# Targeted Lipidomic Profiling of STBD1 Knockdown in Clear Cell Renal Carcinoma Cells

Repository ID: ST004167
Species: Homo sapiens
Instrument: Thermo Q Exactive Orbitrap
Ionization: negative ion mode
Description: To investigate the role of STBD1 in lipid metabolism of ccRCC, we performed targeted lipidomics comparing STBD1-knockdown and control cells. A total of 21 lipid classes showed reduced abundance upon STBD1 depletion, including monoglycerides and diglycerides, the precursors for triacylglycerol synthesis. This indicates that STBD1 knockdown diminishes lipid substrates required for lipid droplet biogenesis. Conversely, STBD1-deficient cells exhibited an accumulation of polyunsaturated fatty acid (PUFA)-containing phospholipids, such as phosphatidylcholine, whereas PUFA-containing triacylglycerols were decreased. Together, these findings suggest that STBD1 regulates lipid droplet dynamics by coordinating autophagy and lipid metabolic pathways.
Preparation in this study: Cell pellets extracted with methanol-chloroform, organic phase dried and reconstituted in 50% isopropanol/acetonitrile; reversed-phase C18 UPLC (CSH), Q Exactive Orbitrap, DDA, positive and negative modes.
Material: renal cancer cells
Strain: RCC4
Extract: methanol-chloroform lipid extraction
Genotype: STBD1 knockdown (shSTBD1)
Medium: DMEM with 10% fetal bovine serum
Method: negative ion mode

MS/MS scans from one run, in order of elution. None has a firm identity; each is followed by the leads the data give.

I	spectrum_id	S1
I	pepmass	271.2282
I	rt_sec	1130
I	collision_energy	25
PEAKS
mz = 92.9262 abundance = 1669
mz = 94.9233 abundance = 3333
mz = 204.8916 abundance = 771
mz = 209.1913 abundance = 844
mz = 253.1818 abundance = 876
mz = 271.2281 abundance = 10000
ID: Ion formula probably C16H31O3-. A better scan would help confirm this. The spectrum may be mixed.

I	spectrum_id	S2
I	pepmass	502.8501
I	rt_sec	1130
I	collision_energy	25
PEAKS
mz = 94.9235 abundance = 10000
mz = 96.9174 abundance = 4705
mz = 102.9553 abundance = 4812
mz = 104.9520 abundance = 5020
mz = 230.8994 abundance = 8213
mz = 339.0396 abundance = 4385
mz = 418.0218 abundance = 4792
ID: Reads as inorganic or metal-containing ion.

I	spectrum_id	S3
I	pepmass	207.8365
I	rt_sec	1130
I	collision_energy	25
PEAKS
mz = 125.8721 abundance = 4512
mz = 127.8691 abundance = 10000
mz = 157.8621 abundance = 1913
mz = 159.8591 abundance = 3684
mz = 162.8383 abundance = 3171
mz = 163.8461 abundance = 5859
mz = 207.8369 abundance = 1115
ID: Reads as inorganic or metal-containing ion.

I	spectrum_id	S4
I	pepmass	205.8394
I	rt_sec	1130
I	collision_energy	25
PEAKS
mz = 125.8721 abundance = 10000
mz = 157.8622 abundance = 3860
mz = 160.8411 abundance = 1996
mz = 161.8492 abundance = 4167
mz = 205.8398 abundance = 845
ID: Reads as inorganic or metal-containing ion.

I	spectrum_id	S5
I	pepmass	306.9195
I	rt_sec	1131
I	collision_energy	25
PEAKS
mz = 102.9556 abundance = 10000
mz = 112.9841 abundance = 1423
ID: Reads as inorganic or metal-containing ion.

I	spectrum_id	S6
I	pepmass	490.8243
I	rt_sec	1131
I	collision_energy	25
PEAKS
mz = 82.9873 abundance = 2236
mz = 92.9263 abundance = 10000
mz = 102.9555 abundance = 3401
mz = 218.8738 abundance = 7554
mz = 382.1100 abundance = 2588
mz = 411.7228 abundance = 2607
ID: Reads as inorganic or metal-containing ion.

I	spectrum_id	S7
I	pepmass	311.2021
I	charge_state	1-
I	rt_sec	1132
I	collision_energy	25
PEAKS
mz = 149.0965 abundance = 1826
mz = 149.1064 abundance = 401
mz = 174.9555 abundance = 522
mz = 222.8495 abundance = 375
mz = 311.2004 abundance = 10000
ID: C21H27O2-; most likely C21H28O2 as [M-H]-. No structure assigned. Likely class: Benzene and substituted derivatives.
Candidates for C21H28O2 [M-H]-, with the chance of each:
  2-tert-butyl-4-[(3-tert-butyl-4-hydroxyphenyl)methyl]phenol, CC(C)(C)c1cc(Cc2ccc(O)c(C(C)(C)C)c2)ccc1O 9%
  Cc1cc(O)c(C(C)C)cc1Cc1cc(C(C)C)c(O)cc1C 7%
  2-[(3,5-diethyl-2-hydroxyphenyl)methyl]-4,6-diethylphenol, CCc1cc(CC)c(O)c(Cc2cc(CC)cc(CC)c2O)c1 7%
  4-tert-butyl-2-[(5-tert-butyl-2-hydroxyphenyl)methyl]phenol, CC(C)(C)c1ccc(O)c(Cc2cc(C(C)(C)C)ccc2O)c1 6%
  2-tert-butyl-6-[(3-tert-butyl-2-hydroxyphenyl)methyl]phenol, CC(C)(C)c1cccc(Cc2cccc(C(C)(C)C)c2O)c1O 4%
  other 67%

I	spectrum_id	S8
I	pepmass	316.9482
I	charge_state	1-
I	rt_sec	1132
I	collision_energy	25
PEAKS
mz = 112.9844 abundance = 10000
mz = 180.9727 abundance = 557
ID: Reads as inorganic or metal-containing ion.
